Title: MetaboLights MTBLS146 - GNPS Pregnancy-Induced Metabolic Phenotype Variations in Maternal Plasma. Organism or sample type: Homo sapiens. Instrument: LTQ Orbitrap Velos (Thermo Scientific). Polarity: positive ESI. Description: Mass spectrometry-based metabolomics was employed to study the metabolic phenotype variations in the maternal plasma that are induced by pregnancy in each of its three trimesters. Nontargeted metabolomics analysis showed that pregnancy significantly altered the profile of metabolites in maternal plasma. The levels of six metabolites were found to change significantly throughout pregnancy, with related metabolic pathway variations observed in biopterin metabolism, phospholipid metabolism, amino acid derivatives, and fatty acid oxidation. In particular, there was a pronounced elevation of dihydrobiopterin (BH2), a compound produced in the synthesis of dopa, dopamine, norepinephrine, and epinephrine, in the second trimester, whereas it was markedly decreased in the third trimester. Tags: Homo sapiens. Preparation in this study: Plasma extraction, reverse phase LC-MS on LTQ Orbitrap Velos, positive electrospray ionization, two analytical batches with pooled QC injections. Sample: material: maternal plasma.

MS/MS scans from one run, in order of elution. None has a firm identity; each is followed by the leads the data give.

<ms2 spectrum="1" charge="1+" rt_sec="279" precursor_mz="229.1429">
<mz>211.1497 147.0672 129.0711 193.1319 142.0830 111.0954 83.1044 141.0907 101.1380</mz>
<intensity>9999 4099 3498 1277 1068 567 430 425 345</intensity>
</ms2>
Ion formula probably C12H21O4+. A better scan would help confirm this. Much of the strong signal is not assigned to this ion.

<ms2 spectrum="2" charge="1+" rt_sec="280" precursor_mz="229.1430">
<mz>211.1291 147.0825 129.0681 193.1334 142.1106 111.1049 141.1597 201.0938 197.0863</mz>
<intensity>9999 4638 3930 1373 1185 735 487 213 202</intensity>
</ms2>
Ion formula probably C12H21O4+. A better scan would help confirm this. Much of the strong signal is not assigned to this ion.

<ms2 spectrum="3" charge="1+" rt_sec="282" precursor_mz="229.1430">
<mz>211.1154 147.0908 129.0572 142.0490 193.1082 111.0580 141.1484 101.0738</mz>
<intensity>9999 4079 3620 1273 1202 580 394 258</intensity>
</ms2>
Ion formula probably C12H21O4+. A better scan would help confirm this. Much of the strong signal is not assigned to this ion.

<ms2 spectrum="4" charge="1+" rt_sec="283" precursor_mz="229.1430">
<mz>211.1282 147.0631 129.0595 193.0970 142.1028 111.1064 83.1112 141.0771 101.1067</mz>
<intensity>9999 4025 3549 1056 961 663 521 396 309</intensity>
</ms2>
Ion formula probably C12H21O4+. A better scan would help confirm this. Much of the strong signal is not assigned to this ion.

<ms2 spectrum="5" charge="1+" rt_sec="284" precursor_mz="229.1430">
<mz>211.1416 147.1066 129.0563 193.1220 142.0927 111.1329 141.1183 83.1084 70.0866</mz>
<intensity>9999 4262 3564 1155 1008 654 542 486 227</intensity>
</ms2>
Ion formula probably C12H21O4+. A better scan would help confirm this. Much of the strong signal is not assigned to this ion.

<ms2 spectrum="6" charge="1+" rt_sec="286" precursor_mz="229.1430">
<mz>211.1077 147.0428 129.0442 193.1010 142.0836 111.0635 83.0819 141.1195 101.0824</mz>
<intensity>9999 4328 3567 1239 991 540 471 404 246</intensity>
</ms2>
Ion formula probably C12H21O4+. A better scan would help confirm this. Much of the strong signal is not assigned to this ion.

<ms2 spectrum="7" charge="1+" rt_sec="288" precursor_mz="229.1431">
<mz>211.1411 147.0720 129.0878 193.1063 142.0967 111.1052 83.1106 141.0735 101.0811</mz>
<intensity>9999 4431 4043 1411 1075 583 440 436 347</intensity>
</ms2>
Ion formula probably C12H21O4+. A better scan would help confirm this. Much of the strong signal is not assigned to this ion.

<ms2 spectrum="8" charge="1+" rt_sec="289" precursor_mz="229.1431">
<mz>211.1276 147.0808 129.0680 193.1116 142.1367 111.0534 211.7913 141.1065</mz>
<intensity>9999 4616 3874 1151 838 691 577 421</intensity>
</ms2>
C12H21O4+; most likely C12H20O4 as [M+H]+. No structure assigned. Much of the strong signal is not assigned to this ion.

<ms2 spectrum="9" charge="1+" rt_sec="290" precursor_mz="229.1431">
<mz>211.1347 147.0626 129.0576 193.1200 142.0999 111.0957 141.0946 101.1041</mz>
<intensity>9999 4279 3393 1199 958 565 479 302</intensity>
<assignment>"C12H19O3+ (H2O lost)" "" "" "" "" "" "" ""</assignment>
</ms2>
C12H21O4+; most likely C12H20O4 as [M+H]+. No structure assigned. A better scan would help confirm this.

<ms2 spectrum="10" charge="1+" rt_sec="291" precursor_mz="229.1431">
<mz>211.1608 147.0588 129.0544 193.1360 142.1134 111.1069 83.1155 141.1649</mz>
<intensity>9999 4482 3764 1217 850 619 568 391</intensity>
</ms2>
Composition C12H21O4+; not identified further. A better scan would help confirm this. Much of the strong signal is not assigned to this ion.

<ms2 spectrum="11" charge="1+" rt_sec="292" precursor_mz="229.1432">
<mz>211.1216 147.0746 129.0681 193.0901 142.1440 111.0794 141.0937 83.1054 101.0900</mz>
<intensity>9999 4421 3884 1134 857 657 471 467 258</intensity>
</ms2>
Ion formula probably C12H21O4+. A better scan would help confirm this. Much of the strong signal is not assigned to this ion.

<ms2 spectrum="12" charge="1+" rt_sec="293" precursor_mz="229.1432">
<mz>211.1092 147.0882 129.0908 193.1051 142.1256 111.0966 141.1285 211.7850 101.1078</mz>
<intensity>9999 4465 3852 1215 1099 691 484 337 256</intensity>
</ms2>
Ion formula probably C12H21O4+. A better scan would help confirm this. Much of the strong signal is not assigned to this ion.

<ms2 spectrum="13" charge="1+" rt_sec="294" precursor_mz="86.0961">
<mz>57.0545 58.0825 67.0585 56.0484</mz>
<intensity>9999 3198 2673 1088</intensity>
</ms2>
Ion formula probably C5H12N+. Much of the strong signal is not assigned to this ion.

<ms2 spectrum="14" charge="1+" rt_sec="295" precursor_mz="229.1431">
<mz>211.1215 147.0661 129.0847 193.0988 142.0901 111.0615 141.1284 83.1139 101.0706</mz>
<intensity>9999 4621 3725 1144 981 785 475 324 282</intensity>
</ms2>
Ion formula probably C12H21O4+. A better scan would help confirm this. Much of the strong signal is not assigned to this ion.

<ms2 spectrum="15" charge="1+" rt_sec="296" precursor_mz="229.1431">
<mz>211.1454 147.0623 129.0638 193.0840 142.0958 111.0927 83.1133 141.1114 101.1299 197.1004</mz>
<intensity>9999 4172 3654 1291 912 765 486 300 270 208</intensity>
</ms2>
Composition C12H21O4+; not identified further. A better scan would help confirm this. Much of the strong signal is not assigned to this ion.

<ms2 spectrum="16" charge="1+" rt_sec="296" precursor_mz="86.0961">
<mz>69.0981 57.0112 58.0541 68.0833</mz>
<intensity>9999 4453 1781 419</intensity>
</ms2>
Ion formula probably C5H12N+. A better scan would help confirm this. Much of the strong signal is not assigned to this ion.

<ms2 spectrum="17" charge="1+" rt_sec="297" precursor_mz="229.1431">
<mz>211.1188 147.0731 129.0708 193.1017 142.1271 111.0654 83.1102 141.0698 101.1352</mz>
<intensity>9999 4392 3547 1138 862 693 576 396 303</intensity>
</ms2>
Ion formula probably C12H21O4+. A better scan would help confirm this. Much of the strong signal is not assigned to this ion.

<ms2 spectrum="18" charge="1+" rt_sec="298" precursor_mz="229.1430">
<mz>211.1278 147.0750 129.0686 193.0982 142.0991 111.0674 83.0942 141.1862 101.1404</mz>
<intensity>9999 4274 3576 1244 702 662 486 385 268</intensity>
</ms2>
Ion formula probably C12H21O4+. A better scan would help confirm this. Much of the strong signal is not assigned to this ion.

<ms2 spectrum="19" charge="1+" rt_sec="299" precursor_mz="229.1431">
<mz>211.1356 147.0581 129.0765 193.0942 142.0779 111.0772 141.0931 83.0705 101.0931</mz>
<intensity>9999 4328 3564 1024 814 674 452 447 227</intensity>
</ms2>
Ion formula probably C12H21O4+. A better scan would help confirm this.

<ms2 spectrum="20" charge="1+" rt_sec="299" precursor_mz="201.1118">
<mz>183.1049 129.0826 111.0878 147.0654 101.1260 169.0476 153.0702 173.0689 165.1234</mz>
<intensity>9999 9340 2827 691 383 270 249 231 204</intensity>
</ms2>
Ion formula probably C10H17O4+. A better scan would help confirm this. Much of the strong signal is not assigned to this ion.

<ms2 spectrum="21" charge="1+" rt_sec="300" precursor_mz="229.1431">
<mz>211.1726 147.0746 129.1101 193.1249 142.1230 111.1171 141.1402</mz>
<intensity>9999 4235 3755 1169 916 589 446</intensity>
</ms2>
Ion formula probably C12H21O4+. A better scan would help confirm this. Much of the strong signal is not assigned to this ion.

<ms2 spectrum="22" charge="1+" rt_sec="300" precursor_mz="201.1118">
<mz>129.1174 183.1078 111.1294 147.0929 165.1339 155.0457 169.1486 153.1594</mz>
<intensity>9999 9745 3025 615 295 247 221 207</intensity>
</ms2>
Ion formula probably C10H17O4+. A better scan would help confirm this. Much of the strong signal is not assigned to this ion.

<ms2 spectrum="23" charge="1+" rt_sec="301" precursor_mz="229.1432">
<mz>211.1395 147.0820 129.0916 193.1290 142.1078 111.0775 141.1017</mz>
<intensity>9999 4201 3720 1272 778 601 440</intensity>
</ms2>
Ion formula probably C12H21O4+. Much of the strong signal is not assigned to this ion.

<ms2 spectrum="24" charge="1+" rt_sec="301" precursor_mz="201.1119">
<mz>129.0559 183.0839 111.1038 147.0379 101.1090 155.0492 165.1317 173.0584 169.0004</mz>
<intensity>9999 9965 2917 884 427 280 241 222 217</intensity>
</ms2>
Ion formula probably C10H17O4+. A better scan would help confirm this. Much of the strong signal is not assigned to this ion.

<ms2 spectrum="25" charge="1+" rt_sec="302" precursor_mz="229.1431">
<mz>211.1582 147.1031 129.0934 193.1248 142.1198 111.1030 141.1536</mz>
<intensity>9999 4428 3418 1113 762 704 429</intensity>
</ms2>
Ion formula probably C12H21O4+. A better scan would help confirm this. Much of the strong signal is not assigned to this ion.

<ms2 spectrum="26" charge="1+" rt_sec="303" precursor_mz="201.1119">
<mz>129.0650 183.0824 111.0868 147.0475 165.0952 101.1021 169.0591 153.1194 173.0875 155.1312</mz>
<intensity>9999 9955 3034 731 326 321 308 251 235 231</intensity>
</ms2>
Ion formula probably C10H17O4+. A better scan would help confirm this. Much of the strong signal is not assigned to this ion.

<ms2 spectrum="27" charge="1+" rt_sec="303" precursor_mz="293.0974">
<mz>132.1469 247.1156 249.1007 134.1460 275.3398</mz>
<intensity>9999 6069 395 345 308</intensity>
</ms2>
Ion formula probably C10H17N2O8+. This ion alone may not settle the call. Much of the strong signal is not assigned to this ion.

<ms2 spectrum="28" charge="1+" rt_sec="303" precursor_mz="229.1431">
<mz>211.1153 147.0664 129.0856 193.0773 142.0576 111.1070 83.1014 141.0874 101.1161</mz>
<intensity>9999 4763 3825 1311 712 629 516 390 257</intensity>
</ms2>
Composition C12H21O4+; not identified further. A better scan would help confirm this. Much of the strong signal is not assigned to this ion.

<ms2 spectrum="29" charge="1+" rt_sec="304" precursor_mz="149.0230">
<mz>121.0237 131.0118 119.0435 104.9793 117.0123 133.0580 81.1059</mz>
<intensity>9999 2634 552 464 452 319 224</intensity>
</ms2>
Ion formula probably C8H5O3+. Much of the strong signal is not assigned to this ion.

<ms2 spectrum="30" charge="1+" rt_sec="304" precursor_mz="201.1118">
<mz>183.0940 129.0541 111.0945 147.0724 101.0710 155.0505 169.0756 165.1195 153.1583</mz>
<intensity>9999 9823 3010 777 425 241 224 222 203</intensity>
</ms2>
Ion formula probably C10H17O4+. A better scan would help confirm this. Much of the strong signal is not assigned to this ion.
